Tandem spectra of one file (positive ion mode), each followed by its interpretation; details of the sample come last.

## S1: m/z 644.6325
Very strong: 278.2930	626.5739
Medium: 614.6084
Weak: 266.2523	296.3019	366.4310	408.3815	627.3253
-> Ion formula C43H82NO2+; adduct and structure open. This scan alone may not settle the call. Some main peaks are unassigned, so the spectrum may be mixed. Retention 1480 s.

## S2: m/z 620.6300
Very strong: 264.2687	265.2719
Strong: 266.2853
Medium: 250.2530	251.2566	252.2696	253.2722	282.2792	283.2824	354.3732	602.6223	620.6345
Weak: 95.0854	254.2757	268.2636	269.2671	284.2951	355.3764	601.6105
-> Best ion formula, uncertain: C41H82NO2+. This scan alone may not settle the call. Retention 1493 s.

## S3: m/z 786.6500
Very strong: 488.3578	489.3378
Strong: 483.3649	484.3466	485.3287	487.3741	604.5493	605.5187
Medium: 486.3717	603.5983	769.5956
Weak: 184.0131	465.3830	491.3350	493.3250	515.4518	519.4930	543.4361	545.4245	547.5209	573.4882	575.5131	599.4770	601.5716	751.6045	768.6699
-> Best ion formula, uncertain: C49H86NO6+. The selected precursor is its M+2 isotope peak. Retention 1510 s.

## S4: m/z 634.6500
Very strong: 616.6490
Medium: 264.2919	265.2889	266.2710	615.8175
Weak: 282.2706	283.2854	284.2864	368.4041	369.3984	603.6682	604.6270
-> Best ion formula, uncertain: C42H84NO2+. This scan alone may not settle the call. Some main peaks are unassigned, so the spectrum may be mixed. Retention 1513 s.

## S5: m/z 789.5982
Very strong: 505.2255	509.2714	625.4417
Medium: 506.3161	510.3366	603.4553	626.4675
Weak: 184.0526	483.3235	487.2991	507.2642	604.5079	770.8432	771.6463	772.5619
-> Ion formula C49H82NaO6+; adduct and structure open. This ion alone may not settle the call. Retention 1513 s.

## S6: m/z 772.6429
Very strong: 161.1324 [C12H17+]	549.4874 [C35H65O4+]
Strong: 499.3782 [C32H51O4+]
Medium: 501.3940 [C32H53O4+]
Weak: 95.0852 [C7H11+]	97.1009	109.1010	119.0855	121.1011	123.1168	135.1169	137.1325	219.2110	237.2214 [C16H29O+]	239.2368 [C16H31O+]	264.2685 [C18H34N+]	473.3627 [C30H49O4+]	527.4095 [C34H55O4+]
-> Best ion formula, uncertain: C48H86NO6+. Retention 1517 s.

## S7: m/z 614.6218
Very strong: 264.2685 [C18H34N+]
Medium: 614.6235 [C42H80NO+ precursor]
-> Probably Cer 42:1;O2, C42H83NO3, as [M+H-2H2O]+. Retention 1518 s.

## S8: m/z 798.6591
Very strong: 575.5049 [C37H67O4+]
Medium: 501.3842	525.4123	527.3926
Weak: 499.4018	781.6387
-> Best ion formula, uncertain: C50H88NO6+. Retention 1521 s.

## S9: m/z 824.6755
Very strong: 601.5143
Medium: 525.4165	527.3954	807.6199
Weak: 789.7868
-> Ion formula C52H90NO6+; adduct and structure open. This scan alone may not settle the call. Retention 1529 s.

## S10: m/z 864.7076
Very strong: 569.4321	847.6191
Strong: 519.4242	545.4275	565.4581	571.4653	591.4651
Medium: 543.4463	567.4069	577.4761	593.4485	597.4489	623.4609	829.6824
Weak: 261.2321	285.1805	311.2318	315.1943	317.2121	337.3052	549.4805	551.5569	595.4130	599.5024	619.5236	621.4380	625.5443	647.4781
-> Best ion formula, uncertain: C55H94NO6+. Retention 1540 s.

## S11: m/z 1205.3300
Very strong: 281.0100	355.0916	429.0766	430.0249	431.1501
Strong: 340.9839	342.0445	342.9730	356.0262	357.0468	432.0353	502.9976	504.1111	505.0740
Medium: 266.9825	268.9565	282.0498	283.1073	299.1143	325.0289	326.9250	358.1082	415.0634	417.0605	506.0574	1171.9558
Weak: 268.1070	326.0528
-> Likely siloxane background ion. This scan alone may not settle the call. Retention 1544 s.

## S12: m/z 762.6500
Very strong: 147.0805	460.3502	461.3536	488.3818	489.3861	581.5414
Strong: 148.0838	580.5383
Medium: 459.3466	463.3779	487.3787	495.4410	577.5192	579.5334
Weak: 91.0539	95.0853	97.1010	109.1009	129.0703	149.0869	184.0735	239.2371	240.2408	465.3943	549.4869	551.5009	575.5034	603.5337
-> By mass alone: 129.0703 C10H9+, 109.1009 C8H13+, 95.0853 C7H11+, 91.0539 C7H7+. No confident formula. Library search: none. Retention 1547 s.

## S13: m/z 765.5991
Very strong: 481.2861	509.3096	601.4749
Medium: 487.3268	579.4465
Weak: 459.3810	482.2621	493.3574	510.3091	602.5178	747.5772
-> Ion formula C47H82NaO6+; adduct and structure open. This scan alone may not settle the call. Some main peaks are unassigned, so the spectrum may be mixed. Retention 1548 s.

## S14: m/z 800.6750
Very strong: 577.4827 [C36H65O5+]
Strong: 527.3600
Medium: 501.3596
Weak: 783.5946
-> Best ion formula, uncertain: C50H90NO6+. Retention 1558 s.

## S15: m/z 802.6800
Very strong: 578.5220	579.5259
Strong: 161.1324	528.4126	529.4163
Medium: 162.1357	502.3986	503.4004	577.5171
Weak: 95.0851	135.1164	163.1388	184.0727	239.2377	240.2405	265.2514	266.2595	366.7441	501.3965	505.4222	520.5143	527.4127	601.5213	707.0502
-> Best ion formula, uncertain: C50H90NO6+. The selected precursor is its M+2 isotope peak. Retention 1561 s.

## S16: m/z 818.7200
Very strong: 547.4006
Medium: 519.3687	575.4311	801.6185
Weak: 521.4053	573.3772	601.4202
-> Best ion formula, uncertain: C51H96NO6+. This scan alone may not settle the call. Some main peaks are unassigned, so the spectrum may be mixed. Retention 1590 s.

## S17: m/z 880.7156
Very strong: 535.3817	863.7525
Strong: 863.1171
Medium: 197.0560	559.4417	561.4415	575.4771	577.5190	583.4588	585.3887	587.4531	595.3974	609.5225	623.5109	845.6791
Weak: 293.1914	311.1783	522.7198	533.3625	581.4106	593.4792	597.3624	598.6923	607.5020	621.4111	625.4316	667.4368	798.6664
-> Best ion formula, uncertain: C52H99NO7P+. This scan alone may not settle the call. Retention 1592 s.

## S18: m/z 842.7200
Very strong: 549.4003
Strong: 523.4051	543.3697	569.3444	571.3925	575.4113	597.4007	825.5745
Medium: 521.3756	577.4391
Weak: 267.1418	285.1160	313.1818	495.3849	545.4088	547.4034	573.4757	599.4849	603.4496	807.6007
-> Best ion formula, uncertain: C53H96NO6+. This scan alone may not settle the call. Some main peaks are unassigned, so the spectrum may be mixed. Retention 1595 s.

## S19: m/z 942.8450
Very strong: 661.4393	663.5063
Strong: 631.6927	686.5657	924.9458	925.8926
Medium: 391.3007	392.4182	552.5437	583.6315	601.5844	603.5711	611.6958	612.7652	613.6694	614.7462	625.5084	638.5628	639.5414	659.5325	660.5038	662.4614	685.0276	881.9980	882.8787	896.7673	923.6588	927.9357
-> Best ion formula, uncertain: C60H112NO6+. Retention 1635 s.

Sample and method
Sample origin: Homo sapiens
Mass spectrometer: LTQ Velos ETD
Material: blood plasma
Method: LC-MS/MS lipidomics, positive mode
Clinical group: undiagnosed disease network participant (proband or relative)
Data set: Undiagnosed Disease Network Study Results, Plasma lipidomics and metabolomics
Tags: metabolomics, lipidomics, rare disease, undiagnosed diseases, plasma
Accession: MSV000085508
